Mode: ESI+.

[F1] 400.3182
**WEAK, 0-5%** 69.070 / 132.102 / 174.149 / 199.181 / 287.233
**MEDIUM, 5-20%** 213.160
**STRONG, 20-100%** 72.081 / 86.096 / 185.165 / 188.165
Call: Formula candidates: C21H42N3O4+ 0.75. If right, neutral C21H41N3O4, [M+H]+. Assuming C21H42N3O4+: peaks explained: 213.160 C11H21N2O2+, 199.181 C11H23N2O+, 188.165 C10H22NO2+, 185.165 C10H21N2O+, 174.149 C9H20NO2+, 86.096 C5H12N+, 72.081 C4H10N+. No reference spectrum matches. Elutes at 7.4 min.

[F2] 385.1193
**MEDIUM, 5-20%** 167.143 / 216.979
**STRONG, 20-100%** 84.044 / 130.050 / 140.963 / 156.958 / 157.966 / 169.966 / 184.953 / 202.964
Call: Low-mass fragments fit 167.143 C11H19O+, 130.050 C5H8NO3+, 84.044 C4H6NO+. Often a marker: 84.044 (glutamate or glutamine fragment); isomers are possible. Formula: undetermined. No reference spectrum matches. Elutes at 7.5 min.

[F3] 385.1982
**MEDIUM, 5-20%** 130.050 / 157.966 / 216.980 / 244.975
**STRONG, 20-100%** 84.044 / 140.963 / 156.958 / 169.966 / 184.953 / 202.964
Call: Low-mass fragments fit 130.050 C5H8NO3+, 84.044 C4H6NO+. Often a marker: 84.044 (glutamate or glutamine fragment); isomers are possible. Formula: undetermined. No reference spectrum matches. Elutes at 7.5 min.

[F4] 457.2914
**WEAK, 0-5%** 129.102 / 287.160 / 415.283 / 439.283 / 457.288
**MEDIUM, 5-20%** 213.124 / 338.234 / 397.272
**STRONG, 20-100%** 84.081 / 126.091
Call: C23H41N2O7+; most likely C23H40N2O7 as [M+H]+. No structure assigned. Likely class: Carboxylic acids and derivatives. Elutes at 7.5 min.
Annotated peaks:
  m/z 84.081 C5H10N+
  m/z 126.091 C7H12NO+
  m/z 213.124 C10H17N2O3+
  m/z 338.234 C19H32NO4+
  m/z 457.288 C23H41N2O7+ (precursor)

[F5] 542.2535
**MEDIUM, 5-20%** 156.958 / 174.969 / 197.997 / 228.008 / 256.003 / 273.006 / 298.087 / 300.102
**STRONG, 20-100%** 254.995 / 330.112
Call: Tentative composition C27H41ClNO8+. This scan alone may not settle the call. Elutes at 7.5 min.

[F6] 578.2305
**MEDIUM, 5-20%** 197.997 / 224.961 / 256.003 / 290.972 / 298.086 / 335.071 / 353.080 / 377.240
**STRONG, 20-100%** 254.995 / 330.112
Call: Formula candidates: C29H37N3NaO6S+ 0.16. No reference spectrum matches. Elutes at 7.5 min.

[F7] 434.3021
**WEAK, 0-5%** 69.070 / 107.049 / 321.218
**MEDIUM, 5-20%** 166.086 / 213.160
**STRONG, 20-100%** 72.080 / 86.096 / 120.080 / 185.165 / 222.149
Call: Formula candidates: C24H40N3O4+ 0.85. If right, neutral C24H39N3O4, [M+H]+. Assuming C24H40N3O4+: assigned ions: 222.149 C13H20NO2+, 213.160 C11H21N2O2+, 185.165 C10H21N2O+, 166.086 C9H12NO2+, 120.080 C8H10N+, 86.096 C5H12N+, 72.080 C4H10N+. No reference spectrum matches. Elutes at 7.6 min.

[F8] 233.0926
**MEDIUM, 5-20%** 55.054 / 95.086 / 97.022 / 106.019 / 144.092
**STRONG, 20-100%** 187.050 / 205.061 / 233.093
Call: Tentatively nalidixic acid, CCn1cc(C(=O)O)c(=O)c2ccc(C)nc21 (C12H12N2O3, [M+H]+). Likely class: Diazanaphthalenes. Elutes at 7.6 min.
Possible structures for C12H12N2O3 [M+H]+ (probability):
  0.69 nalidixic acid, CCn1cc(C(=O)O)c(=O)c2ccc(C)nc21
  0.31 not listed
Annotated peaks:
  m/z 55.054 C4H7+
  m/z 187.050 C10H7N2O2+ (C2H6O lost)
  m/z 205.061 C10H9N2O3+ (C2H4 lost)
  m/z 233.093 C12H13N2O3+ (precursor)

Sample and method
Sample origin: Streptomyces coelicolor
MS platform: Orbitrap ID-X
Run details: extract: butanol; method: Orbitrap ID-X LC-MS/MS
Title: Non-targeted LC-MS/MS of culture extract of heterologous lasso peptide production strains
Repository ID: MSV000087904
